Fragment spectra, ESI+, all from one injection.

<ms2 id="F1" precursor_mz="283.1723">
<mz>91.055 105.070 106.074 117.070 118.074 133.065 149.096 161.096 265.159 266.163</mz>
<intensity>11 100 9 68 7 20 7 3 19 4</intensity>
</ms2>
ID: Likely formula C19H22O2 ([M+H]+, ion C19H23O2+). Estimated probability 0.76. Retention time: 9.6 min.
Ranked candidates for C19H22O2 [M+H]+: 5-hydroxy-1,7-diphenylheptan-3-one, O=C(CCc1ccccc1)CC(O)CCc1ccccc1: 17%; not listed: 83%
Peak assignments: 91.055 C7H7+; 105.070 C8H9+; 117.070 C9H9+; 133.065 C9H9O+; 149.096 C10H13O+; 265.159 C19H21O+ (loss of H2O)

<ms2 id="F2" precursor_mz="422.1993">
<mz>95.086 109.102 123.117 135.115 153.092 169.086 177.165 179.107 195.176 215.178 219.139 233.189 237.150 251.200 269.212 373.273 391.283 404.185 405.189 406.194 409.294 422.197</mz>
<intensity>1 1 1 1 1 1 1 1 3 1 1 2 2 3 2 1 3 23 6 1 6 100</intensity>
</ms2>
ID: Best ion formula, uncertain: C26H24N5O+. A better scan would help confirm this. Retention time: 9.6 min.

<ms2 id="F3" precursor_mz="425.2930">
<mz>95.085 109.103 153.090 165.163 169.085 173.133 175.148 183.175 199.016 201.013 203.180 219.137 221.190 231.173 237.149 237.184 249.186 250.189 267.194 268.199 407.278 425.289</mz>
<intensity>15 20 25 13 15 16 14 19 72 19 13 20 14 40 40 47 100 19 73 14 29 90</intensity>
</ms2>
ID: Fragments with one fitting formula: 173.133 C13H17+, 95.085 C7H11+. Retention time: 9.7 min.

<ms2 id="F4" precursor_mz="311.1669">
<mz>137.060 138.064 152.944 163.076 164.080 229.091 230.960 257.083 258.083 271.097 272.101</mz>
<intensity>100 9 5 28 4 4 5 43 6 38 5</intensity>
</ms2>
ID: Best ion formula, uncertain: C20H23O3+. Another ion of the same compound would help confirm this. Estimated probability 0.77. Retention time: 9.6 min.
Peak assignments: 137.060 C8H9O2+; 163.076 C10H11O2+

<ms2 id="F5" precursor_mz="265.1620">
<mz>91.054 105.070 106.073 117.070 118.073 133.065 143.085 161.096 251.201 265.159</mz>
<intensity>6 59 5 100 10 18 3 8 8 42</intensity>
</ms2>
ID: Best ion formula, uncertain: C19H21O+. Likely class: Diarylheptanoids. Estimated probability 0.90. Retention time: 9.7 min.
Peak assignments: 91.054 C7H7+; 105.070 C8H9+; 117.070 C9H9+; 133.065 C9H9O+; 161.096 C11H13O+; 265.159 precursor

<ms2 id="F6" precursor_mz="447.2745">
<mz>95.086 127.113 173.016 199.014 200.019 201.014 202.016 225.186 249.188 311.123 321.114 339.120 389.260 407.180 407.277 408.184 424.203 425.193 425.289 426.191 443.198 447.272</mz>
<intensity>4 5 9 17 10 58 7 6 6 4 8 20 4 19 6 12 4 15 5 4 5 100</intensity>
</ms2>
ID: Best ion formula, uncertain: C24H40NaO6+. Another ion of the same compound would help confirm this. Some main peaks are unassigned, so the spectrum may be mixed. Retention time: 9.7 min.

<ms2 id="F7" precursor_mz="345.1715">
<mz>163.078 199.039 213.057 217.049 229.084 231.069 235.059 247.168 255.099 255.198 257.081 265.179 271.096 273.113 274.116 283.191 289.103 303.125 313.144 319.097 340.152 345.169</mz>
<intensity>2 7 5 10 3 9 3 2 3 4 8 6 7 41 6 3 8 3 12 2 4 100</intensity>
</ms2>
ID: Best ion formula, uncertain: C20H25O5+. A better scan would help confirm this. Estimated probability 0.77. Retention time: 9.6 min.
Peak assignments: 199.039 C12H7O3+; 217.049 C12H9O4+; 257.081 C15H13O4+ (loss of C5H12O); 271.096 C16H15O4+ (loss of C4H10O); 273.113 C16H17O4+ (loss of C4H8O); 313.144 C19H21O4+ (loss of CH4O); 345.169 precursor

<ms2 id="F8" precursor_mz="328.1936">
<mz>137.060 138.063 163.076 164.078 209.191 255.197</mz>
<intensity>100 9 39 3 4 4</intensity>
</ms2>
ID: Best ion formula, uncertain: C20H26NO3+. Estimated probability 0.84. Retention time: 9.6 min.
Ranked candidates for C20H22O3 [M+NH4]+: 7-(4''-hydroxy-3''-methoxyphenyl)-1-phenyl-4E-heptene-3-one, COc1cc(CCC=CC(=O)CCc2ccccc2)ccc1O: 28%; not listed: 72%
Peak assignments: 137.060 C8H9O2+; 163.076 C10H11O2+

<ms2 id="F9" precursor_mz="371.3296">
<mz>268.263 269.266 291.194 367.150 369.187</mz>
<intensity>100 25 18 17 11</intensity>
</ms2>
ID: The ion is C21H43N2O3+. A better scan would help confirm this. Estimated probability 0.96. Retention time: 9.6 min.
Peak assignments: 268.263 C17H34NO+

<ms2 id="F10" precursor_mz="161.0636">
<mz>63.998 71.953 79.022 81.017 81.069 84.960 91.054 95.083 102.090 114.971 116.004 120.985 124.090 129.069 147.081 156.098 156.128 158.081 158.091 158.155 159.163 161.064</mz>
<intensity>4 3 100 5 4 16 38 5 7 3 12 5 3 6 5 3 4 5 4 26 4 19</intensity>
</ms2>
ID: Losses from the precursor: C2H7N to 116.004. Retention time: 9.7 min.

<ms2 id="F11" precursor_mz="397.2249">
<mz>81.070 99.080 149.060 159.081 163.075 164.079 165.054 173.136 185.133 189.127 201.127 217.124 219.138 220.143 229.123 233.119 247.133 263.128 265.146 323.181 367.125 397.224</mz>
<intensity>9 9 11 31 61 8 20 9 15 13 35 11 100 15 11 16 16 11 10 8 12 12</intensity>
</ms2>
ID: Best ion formula, uncertain: C21H33O7+. Estimated probability 0.79. Retention time: 9.5 min.
Peak assignments: 81.070 C6H9+; 99.080 C6H11O+; 149.060 C9H9O2+; 159.081 C11H11O+; 163.075 C10H11O2+; 165.054 C9H9O3+; 185.133 C14H17+; 201.127 C14H17O+; 217.124 C14H17O2+; 219.138 C14H19O2+; 247.133 C15H19O3+; 263.128 C15H19O4+; 397.224 precursor

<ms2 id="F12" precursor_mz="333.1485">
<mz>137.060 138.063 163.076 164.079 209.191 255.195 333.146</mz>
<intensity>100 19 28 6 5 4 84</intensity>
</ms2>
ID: Best ion formula, uncertain: C20H22NaO3+. Another ion of the same compound would help confirm this. Estimated probability 0.82. Retention time: 9.6 min.
Peak assignments: 137.060 C8H9O2+; 163.076 C10H11O2+; 333.146 precursor

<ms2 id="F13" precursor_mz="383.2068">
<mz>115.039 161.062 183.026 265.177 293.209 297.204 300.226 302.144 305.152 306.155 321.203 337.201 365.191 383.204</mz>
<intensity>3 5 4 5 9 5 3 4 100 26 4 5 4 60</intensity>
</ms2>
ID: The ion is C18H32NaO7+. Another ion of the same compound would help confirm this. Some main peaks are unassigned, so the spectrum may be mixed. Retention time: 9.6 min.

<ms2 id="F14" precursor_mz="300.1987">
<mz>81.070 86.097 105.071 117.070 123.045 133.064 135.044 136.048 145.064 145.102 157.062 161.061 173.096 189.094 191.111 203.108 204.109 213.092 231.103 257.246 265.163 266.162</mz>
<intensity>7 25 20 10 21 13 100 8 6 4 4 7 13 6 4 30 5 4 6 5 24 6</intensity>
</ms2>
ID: Best ion formula, uncertain: C19H26NO2+. Estimated probability 0.90. Retention time: 9.7 min.
Peak assignments: 81.070 C6H9+; 117.070 C9H9+; 123.045 C7H7O2+; 133.064 C9H9O+; 135.044 C8H7O2+; 145.064 C10H9O+; 145.102 C11H13+; 161.061 C10H9O2+; 173.096 C12H13O+; 203.108 C13H15O2+ (loss of C6H11N); 213.092 C14H13O2+ (loss of C5H13N)

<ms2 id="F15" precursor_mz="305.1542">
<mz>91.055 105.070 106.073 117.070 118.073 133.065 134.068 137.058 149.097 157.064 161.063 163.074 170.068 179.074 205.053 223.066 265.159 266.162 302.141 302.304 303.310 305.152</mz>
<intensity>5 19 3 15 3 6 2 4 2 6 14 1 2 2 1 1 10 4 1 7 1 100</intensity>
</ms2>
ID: Best ion formula, uncertain: C19H22NaO2+. Another ion of the same compound would help confirm this. Estimated probability 0.82. Retention time: 9.6 min.
Peak assignments: 91.055 C7H7+; 105.070 C8H9+; 117.070 C9H9+; 133.065 C9H9O+; 137.058 C6H10NaO2+; 149.097 C10H13O+; 163.074 C8H12NaO2+; 265.159 C19H21O+ (loss of HNaO); 305.152 precursor

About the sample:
Instrument: Maxis II HD Bruker q-TOF
Material: NIH natural products library plate 15
Method: filtering window 10 Da
Title: Filtering window from 0.5 to 10 Da - NIH natural products plate 15
Repository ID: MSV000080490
